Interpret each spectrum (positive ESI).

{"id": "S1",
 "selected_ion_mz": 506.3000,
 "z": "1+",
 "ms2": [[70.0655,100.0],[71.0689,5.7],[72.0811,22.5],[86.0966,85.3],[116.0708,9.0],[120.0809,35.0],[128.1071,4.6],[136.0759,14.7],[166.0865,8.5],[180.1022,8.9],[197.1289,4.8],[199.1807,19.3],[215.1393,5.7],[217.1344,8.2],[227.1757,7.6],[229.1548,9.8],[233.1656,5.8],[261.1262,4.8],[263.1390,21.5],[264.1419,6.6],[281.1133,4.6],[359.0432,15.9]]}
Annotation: Tentative composition C25H40N5O6+. Observed at 139 s.

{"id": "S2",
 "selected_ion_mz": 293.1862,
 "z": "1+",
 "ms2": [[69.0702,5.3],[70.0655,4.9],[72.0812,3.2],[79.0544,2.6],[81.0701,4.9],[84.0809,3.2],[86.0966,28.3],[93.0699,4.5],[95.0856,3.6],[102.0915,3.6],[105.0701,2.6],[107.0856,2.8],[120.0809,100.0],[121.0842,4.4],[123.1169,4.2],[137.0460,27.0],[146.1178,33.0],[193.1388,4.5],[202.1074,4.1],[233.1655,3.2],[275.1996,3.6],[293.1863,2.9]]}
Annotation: C16H25N2O3+; most likely C16H24N2O3 as [M+H]+. No structure assigned. A better scan would help confirm this. Observed at 145 s.
Chance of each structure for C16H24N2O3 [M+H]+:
COC(=O)C(CC(C)C)NC(=O)C(N)Cc1ccccc1 (0.42)
COC(=O)C(Cc1ccccc1)NC(=O)C(N)CC(C)C (0.06)
CCC(C)C(NC(=O)C(N)Cc1ccccc1)C(=O)OC (in silico) (0.03)
other (0.49)

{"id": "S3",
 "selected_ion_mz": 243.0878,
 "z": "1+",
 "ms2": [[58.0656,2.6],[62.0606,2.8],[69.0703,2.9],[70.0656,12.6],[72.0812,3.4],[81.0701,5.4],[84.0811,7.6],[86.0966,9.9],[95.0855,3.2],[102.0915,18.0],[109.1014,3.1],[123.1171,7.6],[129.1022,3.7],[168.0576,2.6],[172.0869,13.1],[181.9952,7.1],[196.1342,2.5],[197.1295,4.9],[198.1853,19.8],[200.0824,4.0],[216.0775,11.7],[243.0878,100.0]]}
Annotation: Main product ions: 216.0775 C11H10N3O2+, 200.0824 C11H10N3O+, 172.0869 C10H10N3+. Tentative composition C12H11N4O2+. Observed at 140 s.

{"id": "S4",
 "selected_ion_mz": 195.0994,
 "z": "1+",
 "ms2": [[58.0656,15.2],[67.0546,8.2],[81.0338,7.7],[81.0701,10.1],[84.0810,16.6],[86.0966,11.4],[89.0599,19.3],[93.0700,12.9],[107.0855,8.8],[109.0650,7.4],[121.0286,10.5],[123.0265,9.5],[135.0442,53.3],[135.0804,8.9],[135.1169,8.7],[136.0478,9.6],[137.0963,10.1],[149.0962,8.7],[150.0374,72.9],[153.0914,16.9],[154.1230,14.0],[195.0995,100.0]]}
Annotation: Fragments with one fitting formula: 89.0599 C4H9O2+, 86.0966 C5H12N+, 84.0810 C5H10N+, 81.0701 C6H9+, 58.0656 C3H8N+. Observed at 143 s.

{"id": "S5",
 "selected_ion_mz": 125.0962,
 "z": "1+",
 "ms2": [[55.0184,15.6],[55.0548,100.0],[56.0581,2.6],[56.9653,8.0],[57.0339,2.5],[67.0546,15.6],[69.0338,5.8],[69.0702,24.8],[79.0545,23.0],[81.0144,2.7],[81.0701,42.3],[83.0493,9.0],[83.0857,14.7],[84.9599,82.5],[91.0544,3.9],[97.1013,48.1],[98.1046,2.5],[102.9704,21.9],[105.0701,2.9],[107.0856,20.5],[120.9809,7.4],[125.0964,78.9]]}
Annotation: C8H13O+; most likely C8H12O as [M+H]+. No structure assigned. Observed at 140 s.

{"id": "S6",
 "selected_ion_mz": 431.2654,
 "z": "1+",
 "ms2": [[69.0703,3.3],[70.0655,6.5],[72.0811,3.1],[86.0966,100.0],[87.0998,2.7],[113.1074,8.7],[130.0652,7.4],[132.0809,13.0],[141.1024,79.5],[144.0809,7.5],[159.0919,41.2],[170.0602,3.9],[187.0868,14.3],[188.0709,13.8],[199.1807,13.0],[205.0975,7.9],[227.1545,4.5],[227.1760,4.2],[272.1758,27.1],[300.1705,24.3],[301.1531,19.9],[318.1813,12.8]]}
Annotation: Tentative composition C23H35N4O4+. Another ion of the same compound would help confirm this. Observed at 149 s.

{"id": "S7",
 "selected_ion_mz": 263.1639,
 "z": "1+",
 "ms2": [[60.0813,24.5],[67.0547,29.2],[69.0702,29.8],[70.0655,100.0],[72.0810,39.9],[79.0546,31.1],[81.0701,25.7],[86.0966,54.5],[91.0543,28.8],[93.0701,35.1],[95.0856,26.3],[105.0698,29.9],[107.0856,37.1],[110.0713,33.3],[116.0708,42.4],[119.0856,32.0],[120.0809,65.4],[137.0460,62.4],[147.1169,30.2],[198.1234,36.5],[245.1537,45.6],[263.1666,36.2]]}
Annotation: Precursor loses H2O to 245.1537. Fragments with one fitting formula: 107.0856 C8H11+, 93.0701 C7H9+, 86.0966 C5H12N+, 72.0810 C4H10N+, 70.0655 C4H8N+. Observed at 153 s.

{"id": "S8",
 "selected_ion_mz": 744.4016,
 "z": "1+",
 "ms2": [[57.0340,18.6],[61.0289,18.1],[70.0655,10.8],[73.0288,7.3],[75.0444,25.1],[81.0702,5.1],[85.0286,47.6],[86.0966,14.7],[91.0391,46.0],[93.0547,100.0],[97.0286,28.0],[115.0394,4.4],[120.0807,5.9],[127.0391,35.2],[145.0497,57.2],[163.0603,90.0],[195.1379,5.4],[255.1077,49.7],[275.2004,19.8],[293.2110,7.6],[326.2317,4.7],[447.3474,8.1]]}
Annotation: C33H62NO17+; most likely C33H58O17 as [M+NH4]+. No structure assigned. A better scan would help confirm this. Observed at 151 s.

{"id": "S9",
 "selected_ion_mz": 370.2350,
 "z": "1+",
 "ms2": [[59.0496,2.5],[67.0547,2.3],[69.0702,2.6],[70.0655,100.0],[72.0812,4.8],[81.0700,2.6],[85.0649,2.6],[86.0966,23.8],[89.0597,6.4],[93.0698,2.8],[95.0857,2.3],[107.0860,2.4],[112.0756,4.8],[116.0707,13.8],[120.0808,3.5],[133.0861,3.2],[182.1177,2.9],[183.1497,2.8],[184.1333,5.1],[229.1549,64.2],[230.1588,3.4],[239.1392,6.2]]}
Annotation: Fragments with one fitting formula: 116.0707 C5H10NO2+, 89.0597 C4H9O2+, 86.0966 C5H12N+, 70.0655 C4H8N+. Observed at 153 s.

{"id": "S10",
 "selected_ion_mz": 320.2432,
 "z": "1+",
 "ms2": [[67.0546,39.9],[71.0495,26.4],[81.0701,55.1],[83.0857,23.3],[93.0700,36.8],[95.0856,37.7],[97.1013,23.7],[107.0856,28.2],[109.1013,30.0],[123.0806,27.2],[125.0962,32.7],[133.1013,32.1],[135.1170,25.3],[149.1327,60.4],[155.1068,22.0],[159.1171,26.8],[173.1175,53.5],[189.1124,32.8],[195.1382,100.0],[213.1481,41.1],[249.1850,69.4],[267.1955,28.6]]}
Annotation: Ion formula C16H34NO5+; adduct and structure open. Observed at 158 s.

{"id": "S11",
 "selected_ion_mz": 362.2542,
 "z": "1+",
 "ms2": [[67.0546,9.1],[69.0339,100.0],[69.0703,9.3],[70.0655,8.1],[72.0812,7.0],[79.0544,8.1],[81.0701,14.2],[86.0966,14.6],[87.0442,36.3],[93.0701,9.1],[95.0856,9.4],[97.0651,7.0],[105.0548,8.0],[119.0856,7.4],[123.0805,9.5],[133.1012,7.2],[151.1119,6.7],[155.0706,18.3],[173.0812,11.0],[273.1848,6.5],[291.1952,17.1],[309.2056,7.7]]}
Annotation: Tentative composition C18H36NO6+. Observed at 159 s.

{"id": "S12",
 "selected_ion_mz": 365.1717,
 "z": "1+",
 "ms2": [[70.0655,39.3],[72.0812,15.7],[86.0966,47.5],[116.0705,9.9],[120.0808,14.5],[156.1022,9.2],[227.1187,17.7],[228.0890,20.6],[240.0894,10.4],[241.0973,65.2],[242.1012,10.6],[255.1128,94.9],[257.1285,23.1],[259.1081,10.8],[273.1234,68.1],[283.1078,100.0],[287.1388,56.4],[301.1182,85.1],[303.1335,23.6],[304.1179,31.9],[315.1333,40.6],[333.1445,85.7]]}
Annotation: Tentative composition C18H25N2O6+. Observed at 143 s.
Chance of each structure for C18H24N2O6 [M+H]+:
COCc1c(C(=O)O)[nH]c(CCN)c1-c1ccc(OC)c(OC)c1OC (0.31)
other (0.69)

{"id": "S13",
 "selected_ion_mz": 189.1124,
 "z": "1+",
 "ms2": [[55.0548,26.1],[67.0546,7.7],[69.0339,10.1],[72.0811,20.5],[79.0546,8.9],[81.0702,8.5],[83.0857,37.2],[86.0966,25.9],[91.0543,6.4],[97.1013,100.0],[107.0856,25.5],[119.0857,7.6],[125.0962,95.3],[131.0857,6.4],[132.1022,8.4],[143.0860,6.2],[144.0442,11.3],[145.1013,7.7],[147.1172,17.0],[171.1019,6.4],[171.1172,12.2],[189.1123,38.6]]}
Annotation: Precursor loses CH2O2 + H2O to 125.0962. Fragments with one fitting formula: 97.1013 C7H13+, 86.0966 C5H12N+, 83.0857 C6H11+, 72.0811 C4H10N+, 55.0548 C4H7+. Observed at 142 s.

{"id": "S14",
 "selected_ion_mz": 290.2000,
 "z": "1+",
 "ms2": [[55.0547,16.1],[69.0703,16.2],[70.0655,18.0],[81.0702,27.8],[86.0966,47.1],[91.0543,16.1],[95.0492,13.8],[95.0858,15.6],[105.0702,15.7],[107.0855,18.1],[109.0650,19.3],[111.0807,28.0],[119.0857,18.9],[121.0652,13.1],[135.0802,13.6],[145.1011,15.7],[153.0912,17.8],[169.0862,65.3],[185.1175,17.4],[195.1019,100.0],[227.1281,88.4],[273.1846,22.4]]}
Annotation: Fragments with one fitting formula: 86.0966 C5H12N+, 81.0702 C6H9+, 70.0655 C4H8N+, 69.0703 C5H9+, 55.0547 C4H7+. Observed at 148 s.

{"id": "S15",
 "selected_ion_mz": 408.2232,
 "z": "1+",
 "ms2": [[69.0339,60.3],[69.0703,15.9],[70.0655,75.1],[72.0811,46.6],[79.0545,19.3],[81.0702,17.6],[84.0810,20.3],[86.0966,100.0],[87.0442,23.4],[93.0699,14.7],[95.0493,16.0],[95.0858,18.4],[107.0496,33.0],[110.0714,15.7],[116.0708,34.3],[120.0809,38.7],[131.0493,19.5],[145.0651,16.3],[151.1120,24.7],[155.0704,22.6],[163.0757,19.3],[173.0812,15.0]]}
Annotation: Ion formula C18H34NO9+; adduct and structure open. Likely class: Carboxylic acids and derivatives. A better scan would help confirm this. Observed at 160 s.

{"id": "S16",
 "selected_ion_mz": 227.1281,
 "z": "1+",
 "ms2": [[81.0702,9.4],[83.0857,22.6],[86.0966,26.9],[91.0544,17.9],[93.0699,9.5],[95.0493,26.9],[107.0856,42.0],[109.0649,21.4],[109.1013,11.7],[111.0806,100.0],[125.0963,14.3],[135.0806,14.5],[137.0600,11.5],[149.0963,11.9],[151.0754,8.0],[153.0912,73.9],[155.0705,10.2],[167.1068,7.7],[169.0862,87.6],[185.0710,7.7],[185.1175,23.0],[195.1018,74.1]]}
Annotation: Precursor loses CH4O to 195.1018, C2H2O to 185.1175. Fragments with one fitting formula: 109.1013 C8H13+, 107.0856 C8H11+, 91.0544 C7H7+, 86.0966 C5H12N+, 83.0857 C6H11+. Observed at 146 s.

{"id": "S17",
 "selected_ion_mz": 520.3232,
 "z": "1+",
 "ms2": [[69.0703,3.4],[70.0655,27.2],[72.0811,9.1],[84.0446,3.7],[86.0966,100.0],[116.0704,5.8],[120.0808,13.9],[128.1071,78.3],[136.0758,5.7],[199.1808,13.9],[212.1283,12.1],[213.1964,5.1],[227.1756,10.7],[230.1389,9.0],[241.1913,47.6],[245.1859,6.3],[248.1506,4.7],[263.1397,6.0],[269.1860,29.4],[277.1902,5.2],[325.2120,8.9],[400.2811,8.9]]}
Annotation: Fragments with one fitting formula: 120.0808 C8H10N+, 116.0704 C5H10NO2+, 86.0966 C5H12N+, 72.0811 C4H10N+, 70.0655 C4H8N+. Observed at 153 s.

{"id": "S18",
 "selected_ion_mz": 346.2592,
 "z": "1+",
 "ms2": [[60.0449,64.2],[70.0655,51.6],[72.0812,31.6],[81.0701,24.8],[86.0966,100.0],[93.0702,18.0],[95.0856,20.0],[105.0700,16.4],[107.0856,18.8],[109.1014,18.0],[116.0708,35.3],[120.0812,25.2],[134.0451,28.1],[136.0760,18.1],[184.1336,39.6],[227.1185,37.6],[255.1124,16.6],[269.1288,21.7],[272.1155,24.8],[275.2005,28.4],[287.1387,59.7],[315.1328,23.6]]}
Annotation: Tentative composition C18H36NO5+. Observed at 154 s.

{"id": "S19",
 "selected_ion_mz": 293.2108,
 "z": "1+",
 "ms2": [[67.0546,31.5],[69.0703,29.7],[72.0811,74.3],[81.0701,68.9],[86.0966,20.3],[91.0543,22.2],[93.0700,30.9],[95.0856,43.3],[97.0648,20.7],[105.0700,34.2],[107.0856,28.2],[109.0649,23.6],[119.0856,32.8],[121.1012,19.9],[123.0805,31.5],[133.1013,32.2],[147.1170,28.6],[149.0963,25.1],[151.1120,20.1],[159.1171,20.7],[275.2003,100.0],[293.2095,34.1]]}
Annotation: Precursor loses H2O to 275.2003. Fragments with one fitting formula: 119.0856 C9H11+, 105.0700 C8H9+, 95.0856 C7H11+, 81.0701 C6H9+, 72.0811 C4H10N+. Observed at 150 s.

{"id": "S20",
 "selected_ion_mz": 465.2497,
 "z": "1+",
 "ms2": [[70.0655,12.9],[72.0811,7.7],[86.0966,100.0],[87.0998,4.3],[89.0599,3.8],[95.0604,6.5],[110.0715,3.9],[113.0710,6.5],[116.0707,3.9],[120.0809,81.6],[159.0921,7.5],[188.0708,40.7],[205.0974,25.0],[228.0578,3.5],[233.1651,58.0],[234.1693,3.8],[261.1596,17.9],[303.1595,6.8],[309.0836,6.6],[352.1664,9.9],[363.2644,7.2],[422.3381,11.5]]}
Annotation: Main product ions: 261.1596 C15H21N2O2+, 233.1651 C14H21N2O+, 205.0974 C11H13N2O2+, 188.0708 C11H10NO2+, 120.0809 C8H10N+, 86.0966 C5H12N+. C26H33N4O4+; most likely C26H32N4O4 as [M+H]+. No structure assigned. Observed at 152 s.
Chance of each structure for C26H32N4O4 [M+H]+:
CCC(C)C(NC(=O)C(N)Cc1ccccc1)C(=O)NC(Cc1c[nH]c2ccccc12)C(=O)O (0.30)
CCC(C)C(N)C(=O)NC(Cc1ccccc1)C(=O)NC(Cc1c[nH]c2ccccc12)C(=O)O (0.05)
other (0.65)

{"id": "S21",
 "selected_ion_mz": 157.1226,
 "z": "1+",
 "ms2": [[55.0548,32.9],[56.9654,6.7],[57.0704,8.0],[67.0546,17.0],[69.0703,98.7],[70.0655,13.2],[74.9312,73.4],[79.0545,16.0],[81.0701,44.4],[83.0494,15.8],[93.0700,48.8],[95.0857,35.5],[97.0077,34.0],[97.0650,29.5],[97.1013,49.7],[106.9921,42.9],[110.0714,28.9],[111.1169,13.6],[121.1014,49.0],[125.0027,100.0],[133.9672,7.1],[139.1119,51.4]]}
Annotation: Precursor loses H2O to 139.1119, 2 H2O to 121.1014, CH2O2 to 111.1169, C2H4O2 to 97.1013. Fragments with one fitting formula: 97.1013 C7H13+, 95.0857 C7H11+, 81.0701 C6H9+, 69.0703 C5H9+, 55.0548 C4H7+. Observed at 144 s.

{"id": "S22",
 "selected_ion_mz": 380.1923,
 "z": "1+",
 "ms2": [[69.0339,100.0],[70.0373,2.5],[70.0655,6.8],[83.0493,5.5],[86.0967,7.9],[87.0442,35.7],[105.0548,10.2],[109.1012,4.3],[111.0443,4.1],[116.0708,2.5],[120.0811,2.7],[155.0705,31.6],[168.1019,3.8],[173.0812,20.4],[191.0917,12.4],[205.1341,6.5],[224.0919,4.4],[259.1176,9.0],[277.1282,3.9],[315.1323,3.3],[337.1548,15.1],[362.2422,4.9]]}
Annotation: Peaks explained: 87.0442 C4H7O2+, 69.0339 C4H5O+. [M+NH4]+ of C16H26O9, probably CC(O)CC(=O)OC(C)CC(=O)OC(C)CC(=O)OC(C)CC(=O)O. Likely class: Carboxylic acids and derivatives. Observed at 160 s.
Chance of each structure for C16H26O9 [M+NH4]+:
CC(O)CC(=O)OC(C)CC(=O)OC(C)CC(=O)OC(C)CC(=O)O (0.75)
other (0.25)

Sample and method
Source given for the study: environmental samples
Acquired on: Q Exactive
Preparation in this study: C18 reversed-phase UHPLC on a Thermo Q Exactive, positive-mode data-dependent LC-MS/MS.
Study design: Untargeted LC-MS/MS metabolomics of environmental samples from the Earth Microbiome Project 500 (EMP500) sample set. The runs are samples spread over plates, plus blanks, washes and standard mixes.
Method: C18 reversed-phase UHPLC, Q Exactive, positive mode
Data set: EMP 500 Metabolomics
Keywords: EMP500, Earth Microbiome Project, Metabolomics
